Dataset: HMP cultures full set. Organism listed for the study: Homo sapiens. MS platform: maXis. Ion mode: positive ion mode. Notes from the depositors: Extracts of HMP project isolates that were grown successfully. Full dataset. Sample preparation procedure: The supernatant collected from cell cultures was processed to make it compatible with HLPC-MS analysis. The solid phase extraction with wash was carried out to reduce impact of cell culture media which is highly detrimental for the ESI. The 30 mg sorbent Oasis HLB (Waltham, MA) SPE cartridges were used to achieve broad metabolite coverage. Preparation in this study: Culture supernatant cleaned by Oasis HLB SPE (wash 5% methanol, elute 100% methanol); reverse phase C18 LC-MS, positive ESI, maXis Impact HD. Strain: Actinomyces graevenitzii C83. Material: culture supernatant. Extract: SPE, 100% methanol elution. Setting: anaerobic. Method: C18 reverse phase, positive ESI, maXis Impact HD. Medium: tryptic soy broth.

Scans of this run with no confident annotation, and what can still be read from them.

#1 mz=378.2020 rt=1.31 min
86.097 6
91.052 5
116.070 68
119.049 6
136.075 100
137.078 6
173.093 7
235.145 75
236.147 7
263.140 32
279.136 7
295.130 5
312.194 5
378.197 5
[M+H]+ of C19H27N3O5; a weak lead is Tyr-Val-Pro, CC(C)C(NC(=O)C(N)Cc1ccc(O)cc1)C(=O)N1CCCC1C(=O)O or something close to it. Likely class: Carboxylic acids and derivatives. (p = 0.52).
Assigned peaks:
m/z 295.130 C14H19N2O5+
m/z 263.140 C14H19N2O3+
m/z 235.145 C13H19N2O2+
m/z 173.093 C7H13N2O3+
m/z 136.075 C8H10NO+
m/z 119.049 C8H7O+
m/z 116.070 C5H10NO2+
m/z 86.097 C5H12N+
Ranked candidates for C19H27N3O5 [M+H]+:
Val-Tyr-Pro, CC(C)C(N)C(=O)NC(Cc1ccc(O)cc1)C(=O)N1CCCC1C(=O)O (0.27)
Tyr-Val-Pro, CC(C)C(NC(=O)C(N)Cc1ccc(O)cc1)C(=O)N1CCCC1C(=O)O (0.20)
something else (0.53)

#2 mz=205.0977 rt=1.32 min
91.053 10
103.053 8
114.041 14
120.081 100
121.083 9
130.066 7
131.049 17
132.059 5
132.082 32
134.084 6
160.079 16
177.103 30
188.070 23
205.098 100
[M+H]+ of C11H12N2O2; a weak lead is O=C1CNC(=O)C(Cc2ccccc2)N1 or something close to it. Likely class: Carboxylic acids and derivatives. (p = 0.54).
Assigned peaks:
m/z 205.098 precursor
m/z 188.070 C11H10NO2+
m/z 177.103 C10H13N2O+
m/z 131.049 C9H7O+
m/z 130.066 C9H8N+
m/z 120.081 C8H10N+
m/z 91.053 C7H7+
Ranked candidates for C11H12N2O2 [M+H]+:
O=C1CNC(=O)C(Cc2ccccc2)N1 (0.54)
something else (0.46)

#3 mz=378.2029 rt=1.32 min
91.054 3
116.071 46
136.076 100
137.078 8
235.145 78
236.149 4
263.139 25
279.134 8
[M+H]+ of C19H27N3O5; a weak lead is Tyr-Val-Pro, CC(C)C(NC(=O)C(N)Cc1ccc(O)cc1)C(=O)N1CCCC1C(=O)O or something close to it. Likely class: Carboxylic acids and derivatives. (p = 0.69).
Assigned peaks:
m/z 279.134 C14H19N2O4+
m/z 263.139 C14H19N2O3+
m/z 235.145 C13H19N2O2+
m/z 136.076 C8H10NO+
m/z 116.071 C5H10NO2+
Ranked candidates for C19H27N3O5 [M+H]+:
Tyr-Val-Pro, CC(C)C(NC(=O)C(N)Cc1ccc(O)cc1)C(=O)N1CCCC1C(=O)O (0.69)
Val-Tyr-Pro, CC(C)C(N)C(=O)NC(Cc1ccc(O)cc1)C(=O)N1CCCC1C(=O)O (0.12)
something else (0.19)

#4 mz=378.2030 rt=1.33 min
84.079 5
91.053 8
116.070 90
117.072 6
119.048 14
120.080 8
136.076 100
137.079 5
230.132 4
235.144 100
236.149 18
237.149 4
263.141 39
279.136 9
[M+H]+ of C19H27N3O5; a weak lead is Tyr-Val-Pro, CC(C)C(NC(=O)C(N)Cc1ccc(O)cc1)C(=O)N1CCCC1C(=O)O or something close to it. Likely class: Carboxylic acids and derivatives. (p = 0.52).
Assigned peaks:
m/z 263.141 C14H19N2O3+
m/z 235.144 C13H19N2O2+
m/z 136.076 C8H10NO+
m/z 119.048 C8H7O+
m/z 116.070 C5H10NO2+
Ranked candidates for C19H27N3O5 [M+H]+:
Val-Tyr-Pro, CC(C)C(N)C(=O)NC(Cc1ccc(O)cc1)C(=O)N1CCCC1C(=O)O (0.27)
Tyr-Val-Pro, CC(C)C(NC(=O)C(N)Cc1ccc(O)cc1)C(=O)N1CCCC1C(=O)O (0.20)
something else (0.53)

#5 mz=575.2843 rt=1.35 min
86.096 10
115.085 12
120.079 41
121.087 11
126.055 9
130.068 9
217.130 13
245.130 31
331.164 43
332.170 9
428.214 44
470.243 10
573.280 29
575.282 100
[M+H]+ of C27H38N6O8; a weak lead is NC(=O)CCC(NC(=O)C1CCCN1C(=O)C1CCCN1C(=O)C(N)Cc1ccccc1)C(=O)NC(CO)C(=O)O or something close to it. Likely class: Polypeptides. A better scan would help confirm this. (p = 0.62).
Assigned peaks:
m/z 470.243 C24H32N5O5+
m/z 428.214 C18H30N5O7+
m/z 245.130 C14H17N2O2+
m/z 217.130 C8H17N4O3+
m/z 126.055 C6H8NO2+
m/z 121.087 C5H13O3+
m/z 86.096 C5H12N+
Ranked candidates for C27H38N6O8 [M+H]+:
NC(=O)CCC(NC(=O)C1CCCN1C(=O)C1CCCN1C(=O)C(N)Cc1ccccc1)C(=O)NC(CO)C(=O)O (0.62)
something else (0.38)

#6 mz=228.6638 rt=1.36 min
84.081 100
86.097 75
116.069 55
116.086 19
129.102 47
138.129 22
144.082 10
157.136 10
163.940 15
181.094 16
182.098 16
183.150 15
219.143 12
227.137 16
No confident formula. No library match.

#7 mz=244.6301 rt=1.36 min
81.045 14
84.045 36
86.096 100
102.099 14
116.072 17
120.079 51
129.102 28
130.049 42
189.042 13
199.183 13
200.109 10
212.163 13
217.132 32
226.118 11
No confident formula. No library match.

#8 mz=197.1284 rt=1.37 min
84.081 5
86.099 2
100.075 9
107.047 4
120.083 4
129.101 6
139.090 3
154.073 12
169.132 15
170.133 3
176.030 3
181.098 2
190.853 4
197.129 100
The ion is C10H17N2O2+. Possibly formed in the source.

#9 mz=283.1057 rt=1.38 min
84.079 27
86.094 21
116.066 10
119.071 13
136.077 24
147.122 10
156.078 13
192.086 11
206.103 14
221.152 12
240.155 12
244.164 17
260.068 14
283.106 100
The ion is C14H16N2NaO3+. This ion alone may not settle the call.

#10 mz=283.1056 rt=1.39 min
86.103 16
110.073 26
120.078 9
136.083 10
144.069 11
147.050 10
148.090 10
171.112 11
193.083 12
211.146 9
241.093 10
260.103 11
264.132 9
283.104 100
The ion is C14H16N2NaO3+. This ion alone may not settle the call.

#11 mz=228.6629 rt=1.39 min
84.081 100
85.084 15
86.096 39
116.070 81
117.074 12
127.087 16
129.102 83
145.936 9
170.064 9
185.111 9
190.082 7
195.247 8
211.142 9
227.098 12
No confident formula. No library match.

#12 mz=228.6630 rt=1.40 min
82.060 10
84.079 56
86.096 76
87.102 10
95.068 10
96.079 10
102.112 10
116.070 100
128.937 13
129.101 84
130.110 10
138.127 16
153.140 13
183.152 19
No confident formula. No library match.

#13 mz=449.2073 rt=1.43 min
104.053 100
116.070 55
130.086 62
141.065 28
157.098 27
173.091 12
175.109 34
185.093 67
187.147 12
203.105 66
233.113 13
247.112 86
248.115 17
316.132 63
Likely CSCCC(NC(=O)C(NC(=O)C(N)C(C)O)C(C)O)C(=O)N1CCCC1C(=O)O or a close isomer (C18H32N4O7S, [M+H]+). Likely class: Carboxylic acids and derivatives. (p = 0.76).
Assigned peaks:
m/z 316.132 C13H22N3O4S+
m/z 247.112 C10H19N2O3S+
m/z 203.105 C11H13N3O+•
m/z 185.093 C8H13N2O3+
m/z 175.109 C7H15N2O3+
m/z 173.091 C7H13N2O3+
m/z 157.098 C7H13N2O2+
m/z 141.065 C6H9N2O2+
m/z 130.086 C6H12NO2+
m/z 116.070 C5H10NO2+
m/z 104.053 C4H10NS+
Ranked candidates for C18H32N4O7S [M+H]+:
CSCCC(NC(=O)C(NC(=O)C(N)C(C)O)C(C)O)C(=O)N1CCCC1C(=O)O (0.76)
something else (0.24)

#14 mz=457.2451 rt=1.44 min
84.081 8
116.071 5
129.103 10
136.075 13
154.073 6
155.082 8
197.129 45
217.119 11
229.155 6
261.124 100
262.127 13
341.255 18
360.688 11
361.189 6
[M+H]+ of C24H32N4O5; a weak lead is Mabetailiamide, CC(C)C1NC(=O)C2CCCN2C(=O)C(Cc2ccc(O)cc2)NC(=O)C2CCCN2C1=O or something close to it. (p = 0.54).
Assigned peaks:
m/z 261.124 C14H17N2O3+
m/z 229.155 C11H21N2O3+
m/z 217.119 C9H17N2O4+
m/z 197.129 C10H17N2O2+
m/z 155.082 C7H11N2O2+
m/z 136.075 C8H10NO+
m/z 129.103 C6H13N2O+
m/z 116.071 C5H10NO2+
m/z 84.081 C5H10N+
Ranked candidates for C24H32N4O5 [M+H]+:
Mabetailiamide, CC(C)C1NC(=O)C2CCCN2C(=O)C(Cc2ccc(O)cc2)NC(=O)C2CCCN2C1=O (0.54)
something else (0.46)

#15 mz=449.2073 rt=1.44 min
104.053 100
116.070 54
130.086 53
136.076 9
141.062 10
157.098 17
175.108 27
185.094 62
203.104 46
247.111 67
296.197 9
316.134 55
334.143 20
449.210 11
[M+H]+ of C18H32N4O7S; a weak lead is CSCCC(NC(=O)C(NC(=O)C(N)C(C)O)C(C)O)C(=O)N1CCCC1C(=O)O or something close to it. Likely class: Carboxylic acids and derivatives. (p = 0.52).
Assigned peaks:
m/z 449.210 precursor
m/z 296.197 C15H26N3O3+
m/z 247.111 C10H19N2O3S+
m/z 203.104 C8H15N2O4+
m/z 185.094 C11H11N3+•
m/z 175.108 C7H15N2O3+
m/z 157.098 C7H13N2O2+
m/z 136.076 C8H10NO+
m/z 130.086 C6H12NO2+
m/z 116.070 C5H10NO2+
m/z 104.053 C4H10NS+
Ranked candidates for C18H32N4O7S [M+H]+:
CSCCC(NC(=O)C(NC(=O)C(N)C(C)O)C(C)O)C(=O)N1CCCC1C(=O)O (0.52)
something else (0.48)

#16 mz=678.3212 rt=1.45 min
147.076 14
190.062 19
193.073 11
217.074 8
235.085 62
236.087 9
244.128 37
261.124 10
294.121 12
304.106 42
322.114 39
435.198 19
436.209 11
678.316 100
Ion formula probably C29H44N9O10+. (p = 0.84).
Assigned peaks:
m/z 678.316 precursor
m/z 261.124 C14H17N2O3+
m/z 193.073 C8H9N4O2+
m/z 190.062 C9H8N3O2+
m/z 147.076 C5H11N2O3+

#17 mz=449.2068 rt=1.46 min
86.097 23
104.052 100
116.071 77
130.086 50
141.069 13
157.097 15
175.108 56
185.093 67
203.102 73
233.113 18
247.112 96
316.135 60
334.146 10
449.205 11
Likely CSCCC(NC(=O)C(NC(=O)C(N)C(C)O)C(C)O)C(=O)N1CCCC1C(=O)O or a close isomer (C18H32N4O7S, [M+H]+). Likely class: Carboxylic acids and derivatives. (p = 0.77).
Assigned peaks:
m/z 449.205 precursor
m/z 247.112 C10H19N2O3S+
m/z 233.113 C9H17N2O5+
m/z 203.102 C8H15N2O4+
m/z 185.093 C8H13N2O3+
m/z 175.108 C7H15N2O3+
m/z 157.097 C7H13N2O2+
m/z 141.069 C11H9+
m/z 130.086 C6H12NO2+
m/z 116.071 C5H10NO2+
m/z 104.052 C4H10NS+
m/z 86.097 C5H12N+
Ranked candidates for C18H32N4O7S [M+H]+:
CSCCC(NC(=O)C(NC(=O)C(N)C(C)O)C(C)O)C(=O)N1CCCC1C(=O)O (0.77)
something else (0.23)

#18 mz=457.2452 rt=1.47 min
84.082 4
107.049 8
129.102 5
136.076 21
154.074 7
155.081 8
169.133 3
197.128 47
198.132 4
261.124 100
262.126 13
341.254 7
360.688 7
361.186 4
[M+H]+ of C24H32N4O5; a weak lead is Mabetailiamide, CC(C)C1NC(=O)C2CCCN2C(=O)C(Cc2ccc(O)cc2)NC(=O)C2CCCN2C1=O or something close to it. (p = 0.58).
Assigned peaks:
m/z 361.186 C18H25N4O4+
m/z 261.124 C14H17N2O3+
m/z 197.128 C10H17N2O2+
m/z 155.081 C7H11N2O2+
m/z 136.076 C8H10NO+
m/z 129.102 C6H13N2O+
m/z 107.049 C7H7O+
Ranked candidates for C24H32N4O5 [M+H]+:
Mabetailiamide, CC(C)C1NC(=O)C2CCCN2C(=O)C(Cc2ccc(O)cc2)NC(=O)C2CCCN2C1=O (0.58)
something else (0.42)

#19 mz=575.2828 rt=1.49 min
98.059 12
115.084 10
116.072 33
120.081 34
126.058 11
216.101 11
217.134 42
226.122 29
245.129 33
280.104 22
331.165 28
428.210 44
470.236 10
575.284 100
[M+H]+ of C27H38N6O8; a weak lead is NC(=O)CCC(NC(=O)C1CCCN1C(=O)C1CCCN1C(=O)C(N)Cc1ccccc1)C(=O)NC(CO)C(=O)O or something close to it. Likely class: Polypeptides. A better scan would help confirm this. (p = 0.65).
Assigned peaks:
m/z 575.284 precursor
m/z 470.236 C21H34N4O8+•
m/z 331.165 C18H23N2O4+
m/z 245.129 C14H17N2O2+
m/z 226.122 C15H16NO+
m/z 217.134 C13H17N2O+
m/z 120.081 C8H10N+
m/z 116.072 C5H10NO2+
Ranked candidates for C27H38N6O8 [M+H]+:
NC(=O)CCC(NC(=O)C1CCCN1C(=O)C1CCCN1C(=O)C(N)Cc1ccccc1)C(=O)NC(CO)C(=O)O (0.65)
something else (0.35)

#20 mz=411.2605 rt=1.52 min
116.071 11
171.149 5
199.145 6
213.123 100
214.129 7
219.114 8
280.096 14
Likely CC(C)C(N)C(=O)NC(C(=O)N1CCCC1C(=O)N1CCCC1C(=O)O)C(C)C or a close isomer (C20H34N4O5, [M+H]+). (p = 0.76).
Assigned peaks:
m/z 219.114 C12H15N2O2+
m/z 213.123 C10H17N2O3+
m/z 199.145 C10H19N2O2+
m/z 171.149 C9H19N2O+
m/z 116.071 C5H10NO2+
Ranked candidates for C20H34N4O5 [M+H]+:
CC(C)C(N)C(=O)NC(C(=O)N1CCCC1C(=O)N1CCCC1C(=O)O)C(C)C (0.76)
something else (0.24)

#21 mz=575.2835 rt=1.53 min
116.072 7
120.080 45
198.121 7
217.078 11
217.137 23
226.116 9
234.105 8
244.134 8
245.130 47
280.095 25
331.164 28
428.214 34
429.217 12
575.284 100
Likely NC(=O)CCC(NC(=O)C1CCCN1C(=O)C1CCCN1C(=O)C(N)Cc1ccccc1)C(=O)NC(CO)C(=O)O or a close isomer (C27H38N6O8, [M+H]+). Likely class: Polypeptides. (p = 0.72).
Assigned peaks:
m/z 575.284 precursor
m/z 428.214 C18H30N5O7+
m/z 245.130 C14H17N2O2+
m/z 244.134 C15H18NO2+
m/z 226.116 C5H16N5O5+
m/z 120.080 C8H10N+
Ranked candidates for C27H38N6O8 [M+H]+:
NC(=O)CCC(NC(=O)C1CCCN1C(=O)C1CCCN1C(=O)C(N)Cc1ccccc1)C(=O)NC(CO)C(=O)O (0.72)
something else (0.28)

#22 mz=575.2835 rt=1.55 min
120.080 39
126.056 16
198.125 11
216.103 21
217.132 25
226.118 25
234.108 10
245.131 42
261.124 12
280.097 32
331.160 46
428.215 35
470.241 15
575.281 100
Likely NC(=O)CCC(NC(=O)C1CCCN1C(=O)C1CCCN1C(=O)C(N)Cc1ccccc1)C(=O)NC(CO)C(=O)O or a close isomer (C27H38N6O8, [M+H]+). Likely class: Polypeptides. (p = 0.71).
Assigned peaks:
m/z 575.281 precursor
m/z 470.241 C24H32N5O5+
m/z 428.215 C18H30N5O7+
m/z 331.160 C13H23N4O6+
m/z 280.097 C17H14NO3+
m/z 261.124 C14H17N2O3+
m/z 234.108 C8H16N3O5+
m/z 226.118 C10H16N3O3+
m/z 216.103 C13H14NO2+
m/z 126.056 C6H8NO2+
m/z 120.080 C8H10N+
Ranked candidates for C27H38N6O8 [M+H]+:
NC(=O)CCC(NC(=O)C1CCCN1C(=O)C1CCCN1C(=O)C(N)Cc1ccccc1)C(=O)NC(CO)C(=O)O (0.71)
something else (0.29)

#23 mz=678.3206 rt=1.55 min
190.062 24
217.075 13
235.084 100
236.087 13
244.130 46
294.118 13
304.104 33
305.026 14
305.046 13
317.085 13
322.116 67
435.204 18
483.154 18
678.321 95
Ion formula probably C29H44N9O10+. (p = 0.84).
Assigned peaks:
m/z 678.321 precursor
m/z 235.084 C10H11N4O3+
m/z 217.075 C15H9N2+
m/z 190.062 C9H8N3O2+

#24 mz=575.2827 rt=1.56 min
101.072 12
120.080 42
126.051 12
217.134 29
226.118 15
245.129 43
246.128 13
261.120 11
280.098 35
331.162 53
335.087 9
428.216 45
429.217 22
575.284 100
Likely NC(=O)CCC(NC(=O)C1CCCN1C(=O)C1CCCN1C(=O)C(N)Cc1ccccc1)C(=O)NC(CO)C(=O)O or a close isomer (C27H38N6O8, [M+H]+). Likely class: Polypeptides. (p = 0.71).
Assigned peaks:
m/z 575.284 precursor
m/z 335.087 C15H15N2O7+
m/z 331.162 C13H23N4O6+
m/z 280.098 C17H14NO3+
m/z 261.120 C9H17N4O5+
m/z 246.128 C18H16N+
m/z 245.129 C14H17N2O2+
m/z 217.134 C13H17N2O+
m/z 120.080 C8H10N+
Ranked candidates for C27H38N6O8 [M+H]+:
NC(=O)CCC(NC(=O)C1CCCN1C(=O)C1CCCN1C(=O)C(N)Cc1ccccc1)C(=O)NC(CO)C(=O)O (0.71)
something else (0.29)

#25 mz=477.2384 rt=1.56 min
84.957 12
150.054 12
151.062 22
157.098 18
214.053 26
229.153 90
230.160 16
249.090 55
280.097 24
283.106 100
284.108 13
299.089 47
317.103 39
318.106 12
C20H37N4O7S+; most likely C20H36N4O7S as [M+H]+. No structure assigned. (p = 0.71).
Assigned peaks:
m/z 280.097 C9H18N3O5S+
m/z 229.153 C11H21N2O3+
m/z 214.053 C9H12NO3S+
m/z 157.098 C7H13N2O2+
m/z 151.062 C6H7N4O+

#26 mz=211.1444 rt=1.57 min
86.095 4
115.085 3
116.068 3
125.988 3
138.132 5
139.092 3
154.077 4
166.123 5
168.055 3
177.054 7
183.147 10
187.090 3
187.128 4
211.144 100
C11H19N2O2+; most likely C11H18N2O2 as [M+H]+. No structure assigned.

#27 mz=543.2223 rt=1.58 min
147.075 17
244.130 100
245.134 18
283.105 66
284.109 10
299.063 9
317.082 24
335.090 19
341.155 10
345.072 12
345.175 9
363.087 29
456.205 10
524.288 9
The ion is C28H32N4NaO6+. A better scan would help confirm this. (p = 0.96).
Assigned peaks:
m/z 363.087 C21H15O6+
m/z 345.072 C19H14NaO5+
m/z 341.155 C24H21O2+
m/z 317.082 C20H13O4+
m/z 299.063 C13H12N2NaO5+
m/z 147.075 C5H11N2O3+

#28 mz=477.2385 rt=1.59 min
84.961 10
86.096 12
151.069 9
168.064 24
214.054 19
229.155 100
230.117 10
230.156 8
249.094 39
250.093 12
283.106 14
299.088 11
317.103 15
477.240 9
C20H37N4O7S+; most likely C20H36N4O7S as [M+H]+. No structure assigned. (p = 0.71).
Assigned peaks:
m/z 477.240 precursor
m/z 299.088 C12H15N2O7+
m/z 283.106 C8H19N4O5S+
m/z 250.093 C9H16NO7+
m/z 249.094 C14H17O2S+
m/z 230.117 C14H16NO2+
m/z 229.155 C11H21N2O3+
m/z 214.054 C9H12NO3S+
m/z 86.096 C5H12N+

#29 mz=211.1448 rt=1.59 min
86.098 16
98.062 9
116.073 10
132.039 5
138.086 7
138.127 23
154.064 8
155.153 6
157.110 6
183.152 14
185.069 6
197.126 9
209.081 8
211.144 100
C11H19N2O2+; most likely C11H18N2O2 as [M+H]+. No structure assigned.
